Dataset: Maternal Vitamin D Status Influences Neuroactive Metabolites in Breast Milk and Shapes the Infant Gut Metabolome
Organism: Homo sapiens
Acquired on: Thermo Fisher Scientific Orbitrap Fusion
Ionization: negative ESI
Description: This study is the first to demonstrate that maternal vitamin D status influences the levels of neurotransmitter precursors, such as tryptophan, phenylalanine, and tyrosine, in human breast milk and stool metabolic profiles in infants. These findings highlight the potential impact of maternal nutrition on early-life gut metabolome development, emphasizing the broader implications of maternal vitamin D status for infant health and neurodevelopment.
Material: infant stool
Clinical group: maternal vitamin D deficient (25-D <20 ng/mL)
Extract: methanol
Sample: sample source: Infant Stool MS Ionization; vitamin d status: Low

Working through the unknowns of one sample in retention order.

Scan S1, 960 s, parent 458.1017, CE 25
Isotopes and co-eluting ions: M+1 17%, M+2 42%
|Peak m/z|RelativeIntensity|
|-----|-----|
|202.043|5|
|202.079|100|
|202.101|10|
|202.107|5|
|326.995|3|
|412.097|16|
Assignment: Neutral losses: CH2O2 to 412.097. Tentative formulas, best first: C21H20N3O7S- (77% of fragment height). If C21H20N3O7S-: assigned ions: 412.097 C20H18N3O5S-, 202.043 C10H8N3S-. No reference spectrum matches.

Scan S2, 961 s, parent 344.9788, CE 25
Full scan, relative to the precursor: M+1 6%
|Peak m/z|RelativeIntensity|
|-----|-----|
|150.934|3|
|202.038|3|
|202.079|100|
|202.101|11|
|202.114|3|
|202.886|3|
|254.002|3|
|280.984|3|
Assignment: Tentative formulas, best first: C16H11BrClN2- (36% of fragment height). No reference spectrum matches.

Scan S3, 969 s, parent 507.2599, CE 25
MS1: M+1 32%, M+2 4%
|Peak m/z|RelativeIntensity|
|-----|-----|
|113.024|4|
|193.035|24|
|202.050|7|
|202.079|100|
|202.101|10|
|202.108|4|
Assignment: No formula scored well. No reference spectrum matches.

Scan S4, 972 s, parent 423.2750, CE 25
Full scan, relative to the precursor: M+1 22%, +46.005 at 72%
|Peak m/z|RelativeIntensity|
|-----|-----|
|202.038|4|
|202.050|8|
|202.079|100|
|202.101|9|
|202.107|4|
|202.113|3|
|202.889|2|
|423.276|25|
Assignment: Best ion formula, uncertain: C24H39O6-. This ion alone may not settle the call.

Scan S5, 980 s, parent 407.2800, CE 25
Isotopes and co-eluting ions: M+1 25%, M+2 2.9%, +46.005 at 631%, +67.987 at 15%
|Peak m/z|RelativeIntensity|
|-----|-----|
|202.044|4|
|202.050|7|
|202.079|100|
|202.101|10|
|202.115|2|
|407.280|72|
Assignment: Best ion formula, uncertain: C24H39O5-.

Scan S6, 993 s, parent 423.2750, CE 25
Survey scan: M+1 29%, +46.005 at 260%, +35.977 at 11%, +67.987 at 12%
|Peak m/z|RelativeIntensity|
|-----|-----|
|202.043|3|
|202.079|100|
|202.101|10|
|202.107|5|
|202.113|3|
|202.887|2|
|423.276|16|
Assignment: Ion C24H39O6-, likely [M-H]- of C24H40O6; structure open. This ion alone may not settle the call.

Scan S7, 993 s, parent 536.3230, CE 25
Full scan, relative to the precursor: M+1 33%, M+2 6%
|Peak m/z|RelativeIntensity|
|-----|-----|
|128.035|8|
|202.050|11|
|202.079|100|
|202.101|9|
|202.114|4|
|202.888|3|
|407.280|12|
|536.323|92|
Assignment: Neutral losses: C5H7NO3 to 407.280. No formula scored well. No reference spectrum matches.

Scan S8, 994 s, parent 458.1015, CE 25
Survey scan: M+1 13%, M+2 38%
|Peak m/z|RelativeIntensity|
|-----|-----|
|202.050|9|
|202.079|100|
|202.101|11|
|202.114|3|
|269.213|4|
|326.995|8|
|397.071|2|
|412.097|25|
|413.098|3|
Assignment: Tentative formulas, best first: C21H20N3O7S- (73% of fragment height). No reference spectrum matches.

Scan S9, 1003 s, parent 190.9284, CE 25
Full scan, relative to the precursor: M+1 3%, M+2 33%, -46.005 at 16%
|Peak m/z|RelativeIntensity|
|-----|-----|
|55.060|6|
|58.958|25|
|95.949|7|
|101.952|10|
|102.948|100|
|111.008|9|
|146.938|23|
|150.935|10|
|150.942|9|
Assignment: Likely inorganic or metal-containing ion.

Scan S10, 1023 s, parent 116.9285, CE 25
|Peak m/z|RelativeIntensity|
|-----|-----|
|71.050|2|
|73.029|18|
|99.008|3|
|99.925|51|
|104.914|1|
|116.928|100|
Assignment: No formula scored well. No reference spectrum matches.

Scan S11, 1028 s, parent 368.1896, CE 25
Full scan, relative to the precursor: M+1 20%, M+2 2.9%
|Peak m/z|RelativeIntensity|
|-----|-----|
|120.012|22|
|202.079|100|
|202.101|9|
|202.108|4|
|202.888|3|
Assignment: Tentative formulas, best first: C19H30NO4S- (70% of fragment height). Top candidate: [M-H]- of C19H31NO4S. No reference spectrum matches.

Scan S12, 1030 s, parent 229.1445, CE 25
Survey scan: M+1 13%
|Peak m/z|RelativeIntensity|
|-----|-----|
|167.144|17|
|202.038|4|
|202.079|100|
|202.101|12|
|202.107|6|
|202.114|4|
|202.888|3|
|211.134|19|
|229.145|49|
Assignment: Composition C12H21O4-; not identified further. Some main peaks are unassigned, so the spectrum may be mixed.

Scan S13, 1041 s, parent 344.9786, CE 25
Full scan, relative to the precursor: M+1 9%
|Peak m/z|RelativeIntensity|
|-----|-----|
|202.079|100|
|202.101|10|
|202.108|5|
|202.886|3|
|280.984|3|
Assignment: Tentative formulas, best first: C16H11BrClN2- (43% of fragment height). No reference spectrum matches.

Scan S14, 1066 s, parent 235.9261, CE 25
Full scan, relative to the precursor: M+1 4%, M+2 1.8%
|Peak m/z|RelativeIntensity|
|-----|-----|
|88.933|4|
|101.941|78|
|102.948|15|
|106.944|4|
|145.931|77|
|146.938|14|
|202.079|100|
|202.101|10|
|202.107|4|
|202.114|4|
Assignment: Likely inorganic or metal-containing ion.

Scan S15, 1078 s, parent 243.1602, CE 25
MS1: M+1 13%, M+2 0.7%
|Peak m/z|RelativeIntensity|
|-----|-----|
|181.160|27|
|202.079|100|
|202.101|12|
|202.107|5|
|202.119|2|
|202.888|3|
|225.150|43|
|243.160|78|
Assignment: Composition C13H23O4-; not identified further.

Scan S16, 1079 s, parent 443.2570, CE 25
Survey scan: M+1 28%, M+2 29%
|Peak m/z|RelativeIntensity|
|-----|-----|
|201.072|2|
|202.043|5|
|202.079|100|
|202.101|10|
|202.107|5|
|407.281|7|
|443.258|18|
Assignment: Best ion formula, uncertain: C24H40ClO5-. This ion alone may not settle the call.

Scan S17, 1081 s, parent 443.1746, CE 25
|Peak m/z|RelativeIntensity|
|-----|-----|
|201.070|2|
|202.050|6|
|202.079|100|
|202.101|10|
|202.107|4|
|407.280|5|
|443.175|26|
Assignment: Tentative formulas, best first: C22H27N4O4S- (82% of fragment height). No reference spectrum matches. The spectrum may be mixed.

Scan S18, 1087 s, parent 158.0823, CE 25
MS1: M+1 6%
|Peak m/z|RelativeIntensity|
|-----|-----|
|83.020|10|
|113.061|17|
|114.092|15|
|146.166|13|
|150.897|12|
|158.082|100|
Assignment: Ion C7H12NO3-, likely [M-H]- of C7H13NO3; structure open.

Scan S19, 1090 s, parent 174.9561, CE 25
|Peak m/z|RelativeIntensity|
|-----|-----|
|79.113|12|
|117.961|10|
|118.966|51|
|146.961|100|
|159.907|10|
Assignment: Likely inorganic or metal-containing ion.

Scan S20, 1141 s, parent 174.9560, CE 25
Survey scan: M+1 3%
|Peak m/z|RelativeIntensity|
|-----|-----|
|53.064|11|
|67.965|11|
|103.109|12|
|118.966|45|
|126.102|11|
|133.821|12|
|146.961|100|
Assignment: Likely inorganic or metal-containing ion.

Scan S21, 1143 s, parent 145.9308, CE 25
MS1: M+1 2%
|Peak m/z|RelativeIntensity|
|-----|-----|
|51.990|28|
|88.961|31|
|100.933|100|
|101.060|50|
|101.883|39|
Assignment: Likely inorganic or metal-containing ion.

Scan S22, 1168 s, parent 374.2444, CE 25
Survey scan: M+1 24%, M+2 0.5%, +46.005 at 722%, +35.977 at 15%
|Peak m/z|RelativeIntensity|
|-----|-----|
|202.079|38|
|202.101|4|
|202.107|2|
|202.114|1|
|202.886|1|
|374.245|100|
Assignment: Ion C21H32N3O3-, likely [M-H]- of C21H33N3O3; structure open. Class: Benzene and substituted derivatives. This ion alone may not settle the call.

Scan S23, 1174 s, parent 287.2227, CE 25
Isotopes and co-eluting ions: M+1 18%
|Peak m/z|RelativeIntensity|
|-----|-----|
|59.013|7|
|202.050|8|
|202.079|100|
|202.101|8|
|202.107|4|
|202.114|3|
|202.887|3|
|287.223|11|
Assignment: Best ion formula, uncertain: C16H31O4-. Some main peaks are unassigned, so the spectrum may be mixed.

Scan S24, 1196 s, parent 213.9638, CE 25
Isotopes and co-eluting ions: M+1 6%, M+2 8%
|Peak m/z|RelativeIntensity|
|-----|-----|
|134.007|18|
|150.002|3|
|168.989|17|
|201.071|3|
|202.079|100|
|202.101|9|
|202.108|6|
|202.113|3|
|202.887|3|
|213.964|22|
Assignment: Composition C7H4NO3S2-; not identified further. Some main peaks are unassigned, so the spectrum may be mixed.

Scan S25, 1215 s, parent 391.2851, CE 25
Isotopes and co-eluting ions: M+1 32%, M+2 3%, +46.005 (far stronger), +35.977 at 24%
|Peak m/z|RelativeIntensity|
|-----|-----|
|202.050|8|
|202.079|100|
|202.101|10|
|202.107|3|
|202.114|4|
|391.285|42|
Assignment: Best ion formula, uncertain: C24H39O4-.

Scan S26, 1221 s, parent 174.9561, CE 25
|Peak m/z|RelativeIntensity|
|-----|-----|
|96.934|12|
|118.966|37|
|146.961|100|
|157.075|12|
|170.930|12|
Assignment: Likely inorganic or metal-containing ion.

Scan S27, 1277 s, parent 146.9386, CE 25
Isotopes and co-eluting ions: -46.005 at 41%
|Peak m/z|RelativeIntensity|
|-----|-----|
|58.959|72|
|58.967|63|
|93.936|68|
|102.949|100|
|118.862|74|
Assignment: Likely inorganic or metal-containing ion.

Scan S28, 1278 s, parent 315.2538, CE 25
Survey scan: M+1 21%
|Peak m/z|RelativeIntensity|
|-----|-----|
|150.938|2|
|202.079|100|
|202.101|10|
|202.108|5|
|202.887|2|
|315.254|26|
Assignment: Best ion formula, uncertain: C18H35O4-. This ion alone may not settle the call. Some main peaks are unassigned, so the spectrum may be mixed.

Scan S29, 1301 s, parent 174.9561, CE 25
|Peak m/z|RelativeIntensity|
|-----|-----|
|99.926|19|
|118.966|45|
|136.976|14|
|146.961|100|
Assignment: Reads as calcium adduct ion (CaC3H3O6-).

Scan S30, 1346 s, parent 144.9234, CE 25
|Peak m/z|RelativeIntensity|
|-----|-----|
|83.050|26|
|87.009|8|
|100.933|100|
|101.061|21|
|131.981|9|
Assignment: Neutral losses: CO2 to 100.933. No formula scored well. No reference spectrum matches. The spectrum may be mixed.

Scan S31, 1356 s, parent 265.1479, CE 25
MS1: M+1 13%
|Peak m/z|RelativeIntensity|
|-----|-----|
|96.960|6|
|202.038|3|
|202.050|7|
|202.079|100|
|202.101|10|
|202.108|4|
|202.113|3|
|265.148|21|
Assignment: Composition C12H25O4S-; not identified further. Some main peaks are unassigned, so the spectrum may be mixed.

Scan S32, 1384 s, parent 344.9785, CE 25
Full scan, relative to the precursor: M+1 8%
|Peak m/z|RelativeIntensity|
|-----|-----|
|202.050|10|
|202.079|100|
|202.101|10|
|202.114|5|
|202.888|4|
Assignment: Tentative formulas, best first: C16H11BrClN2- (44% of fragment height). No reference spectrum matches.

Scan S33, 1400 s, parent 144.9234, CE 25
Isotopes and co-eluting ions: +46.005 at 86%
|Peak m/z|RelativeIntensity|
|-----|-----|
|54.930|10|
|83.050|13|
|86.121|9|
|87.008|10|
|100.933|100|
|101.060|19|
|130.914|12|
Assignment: Neutral losses: CO2 to 100.933. No formula scored well. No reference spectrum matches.

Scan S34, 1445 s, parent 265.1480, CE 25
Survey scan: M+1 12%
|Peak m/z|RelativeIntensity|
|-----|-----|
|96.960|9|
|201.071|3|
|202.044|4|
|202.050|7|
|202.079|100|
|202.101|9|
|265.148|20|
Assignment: Composition C12H25O4S-; not identified further. Some main peaks are unassigned, so the spectrum may be mixed.
